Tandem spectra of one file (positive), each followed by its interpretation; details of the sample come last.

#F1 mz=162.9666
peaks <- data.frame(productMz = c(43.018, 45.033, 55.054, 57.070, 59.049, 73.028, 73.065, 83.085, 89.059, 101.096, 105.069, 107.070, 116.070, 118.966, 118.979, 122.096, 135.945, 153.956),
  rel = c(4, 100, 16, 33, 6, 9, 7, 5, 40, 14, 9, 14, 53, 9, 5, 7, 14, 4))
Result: Not annotated. Retention 5.1 min.

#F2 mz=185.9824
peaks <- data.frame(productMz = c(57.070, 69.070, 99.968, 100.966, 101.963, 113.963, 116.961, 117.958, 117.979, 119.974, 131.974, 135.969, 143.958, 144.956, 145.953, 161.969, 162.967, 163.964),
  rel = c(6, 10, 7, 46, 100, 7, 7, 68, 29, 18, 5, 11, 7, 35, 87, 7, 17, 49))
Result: Reads as inorganic or metal-containing ion. Retention 5.1 min.

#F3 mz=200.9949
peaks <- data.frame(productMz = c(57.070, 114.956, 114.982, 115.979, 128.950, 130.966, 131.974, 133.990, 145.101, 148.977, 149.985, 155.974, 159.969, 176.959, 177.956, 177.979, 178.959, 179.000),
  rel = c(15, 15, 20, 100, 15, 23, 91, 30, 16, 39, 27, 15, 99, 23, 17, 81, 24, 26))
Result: Reads as inorganic or metal-containing ion. Retention 5.1 min.

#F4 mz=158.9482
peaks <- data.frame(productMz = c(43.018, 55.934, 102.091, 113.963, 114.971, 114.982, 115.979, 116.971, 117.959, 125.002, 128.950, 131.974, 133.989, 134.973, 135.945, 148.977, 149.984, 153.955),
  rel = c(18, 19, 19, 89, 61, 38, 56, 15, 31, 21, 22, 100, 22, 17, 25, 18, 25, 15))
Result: Reads as iron adduct ion (FeC2H3N2O3+). Retention 5.1 min.

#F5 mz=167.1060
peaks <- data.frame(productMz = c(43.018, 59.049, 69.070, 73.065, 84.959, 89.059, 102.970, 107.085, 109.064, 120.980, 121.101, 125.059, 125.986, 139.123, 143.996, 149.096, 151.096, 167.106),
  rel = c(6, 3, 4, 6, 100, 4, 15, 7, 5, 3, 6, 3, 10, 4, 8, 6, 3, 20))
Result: Ion formula probably C10H15O2+. Much of the strong signal is not assigned to this ion. Retention 5.1 min.

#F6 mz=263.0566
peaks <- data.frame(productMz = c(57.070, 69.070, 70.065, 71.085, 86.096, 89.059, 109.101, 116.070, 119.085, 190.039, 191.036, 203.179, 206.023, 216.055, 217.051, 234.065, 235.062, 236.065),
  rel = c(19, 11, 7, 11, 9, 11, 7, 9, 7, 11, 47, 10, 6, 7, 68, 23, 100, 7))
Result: Reads as metal adduct ion. Retention 5.1 min.

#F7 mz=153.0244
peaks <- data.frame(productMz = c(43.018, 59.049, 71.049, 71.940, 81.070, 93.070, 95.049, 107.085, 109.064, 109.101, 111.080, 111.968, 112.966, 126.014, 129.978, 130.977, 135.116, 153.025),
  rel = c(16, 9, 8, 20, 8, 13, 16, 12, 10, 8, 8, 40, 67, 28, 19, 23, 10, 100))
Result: Mass differences fit HCN to 126.014. Retention 5.1 min.

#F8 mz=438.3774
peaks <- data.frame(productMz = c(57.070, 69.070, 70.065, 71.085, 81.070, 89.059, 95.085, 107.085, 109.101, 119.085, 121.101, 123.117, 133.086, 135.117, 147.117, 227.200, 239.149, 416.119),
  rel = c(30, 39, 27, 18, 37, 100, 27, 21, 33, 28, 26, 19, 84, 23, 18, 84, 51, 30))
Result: Small ions: 147.117 C11H15+, 135.117 C10H15+, 133.086 C6H13O3+, 123.117 C9H15+, 121.101 C9H13+, 119.085 C9H11+, 109.101 C8H13+, 107.085 C8H11+, 95.085 C7H11+, 89.059 C4H9O2+, 81.070 C6H9+, 71.085 C5H11+, 70.065 C4H8N+, 69.070 C5H9+, 57.070 C4H9+. Retention 5.1 min.

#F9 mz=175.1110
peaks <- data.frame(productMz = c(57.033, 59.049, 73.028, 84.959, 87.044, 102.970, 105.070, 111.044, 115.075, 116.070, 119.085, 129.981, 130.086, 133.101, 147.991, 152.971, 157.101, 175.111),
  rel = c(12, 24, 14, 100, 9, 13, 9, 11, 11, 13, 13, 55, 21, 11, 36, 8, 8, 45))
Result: The ion is C12H15O+. This ion alone may not settle the call. Much of the strong signal is not assigned to this ion. Retention 5.1 min.

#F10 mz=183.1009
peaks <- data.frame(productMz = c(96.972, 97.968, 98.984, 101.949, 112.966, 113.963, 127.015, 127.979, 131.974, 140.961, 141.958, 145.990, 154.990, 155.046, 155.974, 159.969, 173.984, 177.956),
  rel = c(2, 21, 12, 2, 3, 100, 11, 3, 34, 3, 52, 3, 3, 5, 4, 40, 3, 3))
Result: Reads as inorganic or metal-containing ion. Retention 5.1 min.

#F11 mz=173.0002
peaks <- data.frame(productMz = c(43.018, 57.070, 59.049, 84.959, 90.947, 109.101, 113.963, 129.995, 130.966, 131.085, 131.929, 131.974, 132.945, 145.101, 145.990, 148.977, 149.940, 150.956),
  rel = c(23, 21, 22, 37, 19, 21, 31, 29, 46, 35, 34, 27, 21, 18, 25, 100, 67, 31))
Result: Reads as iron adduct ion (FeC4H9N2O2+). A better scan would help confirm this. Retention 5.1 min.

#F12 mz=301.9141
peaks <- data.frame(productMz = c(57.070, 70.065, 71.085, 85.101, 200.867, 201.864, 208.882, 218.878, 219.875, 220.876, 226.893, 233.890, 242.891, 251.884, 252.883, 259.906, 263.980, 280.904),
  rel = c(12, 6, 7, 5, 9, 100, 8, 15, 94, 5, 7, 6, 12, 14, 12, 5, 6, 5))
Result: Reads as inorganic or metal-containing ion. Retention 5.2 min.

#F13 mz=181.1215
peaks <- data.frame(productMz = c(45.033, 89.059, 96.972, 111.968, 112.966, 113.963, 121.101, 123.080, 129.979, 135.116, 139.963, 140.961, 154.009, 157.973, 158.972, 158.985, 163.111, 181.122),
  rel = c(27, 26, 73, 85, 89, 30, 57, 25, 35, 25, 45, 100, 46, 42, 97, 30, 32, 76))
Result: Likely formula C11H16O2 ([M+H]+, ion C11H17O2+). Much of the strong signal is not assigned to this ion. Retention 5.2 min.

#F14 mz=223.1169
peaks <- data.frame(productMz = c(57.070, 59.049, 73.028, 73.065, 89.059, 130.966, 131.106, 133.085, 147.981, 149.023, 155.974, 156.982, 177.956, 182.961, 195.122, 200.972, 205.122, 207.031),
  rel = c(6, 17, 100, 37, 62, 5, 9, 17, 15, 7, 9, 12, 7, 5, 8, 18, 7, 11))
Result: [M+H]+ of C9H18O6; best candidate, uncertain: 2-[2-[2-(2-hydroxyethoxy)ethoxy]ethoxy]ethyl formate, O=COCCOCCOCCOCCO. Retention 5.2 min.
Candidates for C9H18O6 [M+H]+, with the chance of each: 2-[2-[2-(2-hydroxyethoxy)ethoxy]ethoxy]ethyl formate, O=COCCOCCOCCOCCO: 0.50; none of these: 0.50
Assigned peaks: 57.070 C4H9+; 59.049 C3H7O+; 73.028 C3H5O2+; 73.065 C4H9O+; 89.059 C4H9O2+; 131.106 C7H15O2+; 133.085 C6H13O3+; 195.122 C8H19O5+

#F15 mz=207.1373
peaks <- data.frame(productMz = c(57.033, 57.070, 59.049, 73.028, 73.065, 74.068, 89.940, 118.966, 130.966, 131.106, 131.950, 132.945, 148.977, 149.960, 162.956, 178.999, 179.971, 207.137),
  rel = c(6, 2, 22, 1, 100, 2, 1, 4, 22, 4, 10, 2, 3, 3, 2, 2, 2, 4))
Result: Ion formula probably C13H19O2+. Retention 5.2 min.
Assigned peaks: 57.033 C3H5O+; 59.049 C3H7O+; 73.065 C4H9O+; 207.137 precursor

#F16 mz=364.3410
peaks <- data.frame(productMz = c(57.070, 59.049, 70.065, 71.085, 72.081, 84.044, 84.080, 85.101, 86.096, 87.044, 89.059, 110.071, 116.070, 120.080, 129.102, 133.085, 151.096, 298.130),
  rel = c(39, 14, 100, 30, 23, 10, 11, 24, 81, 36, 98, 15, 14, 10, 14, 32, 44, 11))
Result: Ion formula probably C20H46NO4+. Retention 5.3 min.
Assigned peaks: 57.070 C4H9+; 59.049 C3H7O+; 71.085 C5H11+; 85.101 C6H13+; 87.044 C4H7O2+; 151.096 C6H15O4+

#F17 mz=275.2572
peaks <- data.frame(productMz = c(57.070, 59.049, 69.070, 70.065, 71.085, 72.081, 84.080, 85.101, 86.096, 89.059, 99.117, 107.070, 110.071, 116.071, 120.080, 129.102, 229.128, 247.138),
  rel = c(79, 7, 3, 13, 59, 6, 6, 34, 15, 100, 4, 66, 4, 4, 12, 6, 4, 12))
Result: Small ions: 107.070 C4H11O3+, 89.059 C4H9O2+, 85.101 C6H13+, 72.081 C4H10N+, 71.085 C5H11+, 70.065 C4H8N+, 59.049 C3H7O+, 57.070 C4H9+. Retention 5.3 min.

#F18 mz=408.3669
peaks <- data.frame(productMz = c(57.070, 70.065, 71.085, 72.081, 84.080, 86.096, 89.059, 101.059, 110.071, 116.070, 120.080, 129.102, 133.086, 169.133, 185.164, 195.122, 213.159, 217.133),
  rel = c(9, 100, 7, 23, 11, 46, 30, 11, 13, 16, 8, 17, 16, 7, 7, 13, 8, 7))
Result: The ion is C22H50NO5+. A better scan would help confirm this. Retention 5.3 min.
Assigned peaks: 57.070 C4H9+; 71.085 C5H11+; 101.059 C5H9O2+; 195.122 C8H19O5+

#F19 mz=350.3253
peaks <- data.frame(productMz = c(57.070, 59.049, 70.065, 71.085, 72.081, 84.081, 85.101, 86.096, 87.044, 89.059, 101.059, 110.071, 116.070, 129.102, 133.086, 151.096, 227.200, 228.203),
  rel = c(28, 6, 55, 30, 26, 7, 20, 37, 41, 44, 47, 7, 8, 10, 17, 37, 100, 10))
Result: Ion formula probably C19H44NO4+. A better scan would help confirm this. Retention 5.3 min.
Assigned peaks: 57.070 C4H9+; 59.049 C3H7O+; 71.085 C5H11+; 85.101 C6H13+; 87.044 C4H7O2+; 101.059 C5H9O2+; 151.096 C6H15O4+

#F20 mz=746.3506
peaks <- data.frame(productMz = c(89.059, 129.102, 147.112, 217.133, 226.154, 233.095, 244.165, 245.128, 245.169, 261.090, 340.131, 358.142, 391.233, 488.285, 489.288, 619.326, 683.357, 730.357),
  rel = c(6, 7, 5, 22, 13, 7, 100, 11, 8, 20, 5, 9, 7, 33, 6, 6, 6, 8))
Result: Small ions: 147.112 C6H15N2O2+, 129.102 C6H13N2O+, 89.059 C4H9O2+. Retention 5.3 min.

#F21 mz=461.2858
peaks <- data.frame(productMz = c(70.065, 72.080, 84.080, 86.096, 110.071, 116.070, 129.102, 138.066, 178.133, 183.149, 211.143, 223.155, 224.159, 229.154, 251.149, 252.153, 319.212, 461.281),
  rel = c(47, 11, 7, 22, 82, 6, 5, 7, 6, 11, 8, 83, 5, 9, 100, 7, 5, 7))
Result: Small ions: 138.066 C6H8N3O+, 129.102 C6H13N2O+, 116.070 C5H10NO2+, 110.071 C5H8N3+, 86.096 C5H12N+, 84.080 C5H10N+, 72.080 C4H10N+, 70.065 C4H8N+. Retention 5.3 min.

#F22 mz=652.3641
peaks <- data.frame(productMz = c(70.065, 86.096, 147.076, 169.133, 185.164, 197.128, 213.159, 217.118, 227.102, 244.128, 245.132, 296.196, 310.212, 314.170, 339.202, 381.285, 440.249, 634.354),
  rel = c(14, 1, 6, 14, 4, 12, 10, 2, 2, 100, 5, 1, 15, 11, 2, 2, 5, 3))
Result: Likely formula C30H49N7O9 ([M+H]+, ion C30H50N7O9+). Retention 5.4 min.
Assigned peaks: 70.065 C4H8N+; 147.076 C5H11N2O3+; 169.133 C9H17N2O+; 185.164 C10H21N2O+; 197.128 C10H17N2O2+; 213.159 C11H21N2O2+; 244.128 C10H18N3O4+; 310.212 C16H28N3O3+; 314.170 C14H24N3O5+; 440.249 C20H34N5O6+

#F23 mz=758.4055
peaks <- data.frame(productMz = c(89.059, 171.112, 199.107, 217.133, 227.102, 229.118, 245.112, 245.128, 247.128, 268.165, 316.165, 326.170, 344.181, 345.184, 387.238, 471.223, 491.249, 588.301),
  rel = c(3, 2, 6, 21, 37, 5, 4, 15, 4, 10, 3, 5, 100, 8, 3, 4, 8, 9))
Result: Likely formula C37H55N7O10 ([M+H]+, ion C37H56N7O10+). Retention 5.4 min.
Candidates for C37H55N7O10 [M+H]+, with the chance of each: CC(NC(=O)C(N)C(C)C)C(=O)N1CCCC1C(=O)NC(Cc1ccccc1)C(=O)N1CCCC1C(=O)NC(CCC(=O)O)C(=O)NC(C(=O)O)C(C)C (in silico): 0.22; none of these: 0.78
Assigned peaks: 199.107 C9H15N2O3+; 217.133 C13H17N2O+; 227.102 C10H15N2O4+; 229.118 C10H17N2O4+; 245.112 C10H17N2O5+; 245.128 C14H17N2O2+; 247.128 C10H19N2O5+; 268.165 C13H22N3O3+; 326.170 C15H24N3O5+; 344.181 C15H26N3O6+; 491.249 C24H35N4O7+; 588.301 C29H42N5O8+

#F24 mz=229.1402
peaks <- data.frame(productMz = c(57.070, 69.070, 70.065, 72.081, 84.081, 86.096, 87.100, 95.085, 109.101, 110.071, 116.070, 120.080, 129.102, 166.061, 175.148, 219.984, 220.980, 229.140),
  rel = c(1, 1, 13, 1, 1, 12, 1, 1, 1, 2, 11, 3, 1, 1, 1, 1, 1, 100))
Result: Small ions: 120.080 C8H10N+, 110.071 C5H8N3+, 86.096 C5H12N+, 84.081 C5H10N+, 72.081 C4H10N+, 70.065 C4H8N+, 57.070 C4H9+. Retention 5.4 min.

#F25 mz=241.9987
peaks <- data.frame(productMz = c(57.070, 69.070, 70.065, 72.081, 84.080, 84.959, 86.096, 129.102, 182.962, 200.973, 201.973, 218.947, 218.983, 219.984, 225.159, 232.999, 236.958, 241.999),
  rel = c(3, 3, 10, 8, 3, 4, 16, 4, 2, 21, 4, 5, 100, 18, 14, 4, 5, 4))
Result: Reads as inorganic or metal-containing ion. Retention 5.4 min.

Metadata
Source: Archangium primigenium
Mass spectrometer: Orbitrap Fusion
Method: Orbitrap Fusion
Title: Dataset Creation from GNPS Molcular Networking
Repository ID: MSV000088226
